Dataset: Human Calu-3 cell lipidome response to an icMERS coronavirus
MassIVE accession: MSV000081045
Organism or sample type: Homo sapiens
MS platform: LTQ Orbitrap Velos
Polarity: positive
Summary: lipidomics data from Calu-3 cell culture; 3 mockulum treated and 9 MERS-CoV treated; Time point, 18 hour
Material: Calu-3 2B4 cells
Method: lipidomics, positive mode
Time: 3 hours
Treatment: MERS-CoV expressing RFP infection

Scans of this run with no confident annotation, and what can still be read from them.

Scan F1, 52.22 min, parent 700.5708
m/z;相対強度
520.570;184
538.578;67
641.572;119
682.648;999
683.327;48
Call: Ion formula probably C40H78NO8+. A better scan would help confirm this. Some main peaks are unassigned, so the spectrum may be mixed.

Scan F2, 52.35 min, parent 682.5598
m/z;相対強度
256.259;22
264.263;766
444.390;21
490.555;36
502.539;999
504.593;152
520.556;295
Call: Ion formula probably C40H76NO7+. A better scan would help confirm this.

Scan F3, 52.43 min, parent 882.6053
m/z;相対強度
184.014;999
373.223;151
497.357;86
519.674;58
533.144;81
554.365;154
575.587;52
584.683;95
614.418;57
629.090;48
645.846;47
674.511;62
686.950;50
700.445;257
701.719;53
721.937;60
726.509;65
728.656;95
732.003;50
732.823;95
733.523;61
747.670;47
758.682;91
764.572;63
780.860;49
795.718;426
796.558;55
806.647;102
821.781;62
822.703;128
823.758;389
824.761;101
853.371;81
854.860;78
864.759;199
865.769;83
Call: Ion formula probably C45H89NO13P+. Another ion of the same compound would help confirm this.

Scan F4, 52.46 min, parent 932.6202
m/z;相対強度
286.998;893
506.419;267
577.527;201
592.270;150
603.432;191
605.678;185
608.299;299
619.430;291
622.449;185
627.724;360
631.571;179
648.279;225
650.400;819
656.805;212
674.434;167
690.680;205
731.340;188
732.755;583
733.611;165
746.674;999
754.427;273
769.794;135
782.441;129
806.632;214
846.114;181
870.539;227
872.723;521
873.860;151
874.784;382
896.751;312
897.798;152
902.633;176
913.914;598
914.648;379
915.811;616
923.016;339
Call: Ion formula probably C49H91NO13P+. A better scan would help confirm this.

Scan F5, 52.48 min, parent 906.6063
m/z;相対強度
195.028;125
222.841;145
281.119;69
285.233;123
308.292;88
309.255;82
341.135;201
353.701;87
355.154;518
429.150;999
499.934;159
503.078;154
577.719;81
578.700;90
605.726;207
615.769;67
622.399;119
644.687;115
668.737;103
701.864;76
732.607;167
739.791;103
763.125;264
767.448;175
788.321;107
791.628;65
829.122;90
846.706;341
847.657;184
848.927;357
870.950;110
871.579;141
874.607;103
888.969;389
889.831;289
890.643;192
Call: Ion formula probably C47H89NO13P+. A better scan would help confirm this.

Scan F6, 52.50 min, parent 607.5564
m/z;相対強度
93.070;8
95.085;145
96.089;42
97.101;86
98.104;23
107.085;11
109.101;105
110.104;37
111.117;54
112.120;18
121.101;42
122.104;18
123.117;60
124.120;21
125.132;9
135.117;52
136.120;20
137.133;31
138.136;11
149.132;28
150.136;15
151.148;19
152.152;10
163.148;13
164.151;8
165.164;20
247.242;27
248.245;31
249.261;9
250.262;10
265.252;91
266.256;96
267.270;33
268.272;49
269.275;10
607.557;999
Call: Ion formula probably C39H73O4+. The selected precursor is its M+2 isotope peak.

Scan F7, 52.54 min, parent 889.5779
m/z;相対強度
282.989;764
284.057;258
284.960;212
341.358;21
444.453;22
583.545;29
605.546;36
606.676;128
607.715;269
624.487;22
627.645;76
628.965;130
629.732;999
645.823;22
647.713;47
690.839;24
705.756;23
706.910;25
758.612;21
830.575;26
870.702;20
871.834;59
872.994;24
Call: Ion formula probably C47H86O13P+. Another ion of the same compound would help confirm this. Some main peaks are unassigned, so the spectrum may be mixed.

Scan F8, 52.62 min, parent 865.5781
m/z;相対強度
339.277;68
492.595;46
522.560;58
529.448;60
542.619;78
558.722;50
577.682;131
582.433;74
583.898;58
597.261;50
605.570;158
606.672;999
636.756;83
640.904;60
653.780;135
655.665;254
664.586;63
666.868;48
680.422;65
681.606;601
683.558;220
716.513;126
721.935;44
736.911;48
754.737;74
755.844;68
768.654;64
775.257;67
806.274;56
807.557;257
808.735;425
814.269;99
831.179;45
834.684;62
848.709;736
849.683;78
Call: Ion formula probably C45H86O13P+. Another ion of the same compound would help confirm this.

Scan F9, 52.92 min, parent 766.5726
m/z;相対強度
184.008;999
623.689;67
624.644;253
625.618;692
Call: Ion formula probably C44H81NO7P+.
Fragment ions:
- 625.618 = C43H79NO+•

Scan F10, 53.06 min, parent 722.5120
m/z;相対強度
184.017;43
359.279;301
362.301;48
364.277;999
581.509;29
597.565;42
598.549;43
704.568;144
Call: Ion formula probably C41H73NO7P+. Likely class: Glycerophospholipids. A better scan would help confirm this.

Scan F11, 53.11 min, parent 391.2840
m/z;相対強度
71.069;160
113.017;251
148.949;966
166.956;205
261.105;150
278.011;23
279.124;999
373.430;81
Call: Ion formula probably C24H39O4+. A better scan would help confirm this. Some main peaks are unassigned, so the spectrum may be mixed.

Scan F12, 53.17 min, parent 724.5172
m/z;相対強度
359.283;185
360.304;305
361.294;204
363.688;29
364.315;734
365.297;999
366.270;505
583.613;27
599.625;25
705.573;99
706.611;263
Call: Ion formula probably C41H73NO7P+. The selected precursor is its M+2 isotope peak.

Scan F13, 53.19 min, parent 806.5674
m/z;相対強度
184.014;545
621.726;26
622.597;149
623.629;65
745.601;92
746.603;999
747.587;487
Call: Ion formula probably C46H81NO8P+. A better scan would help confirm this. Some main peaks are unassigned, so the spectrum may be mixed.

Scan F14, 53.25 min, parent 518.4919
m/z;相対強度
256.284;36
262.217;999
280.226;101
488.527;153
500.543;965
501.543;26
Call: The ion is C34H64NO2+. A better scan would help confirm this. Some main peaks are unassigned, so the spectrum may be mixed.

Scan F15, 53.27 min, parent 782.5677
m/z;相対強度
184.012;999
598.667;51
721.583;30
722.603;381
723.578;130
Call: Ion formula probably C44H81NO8P+. A better scan would help confirm this.
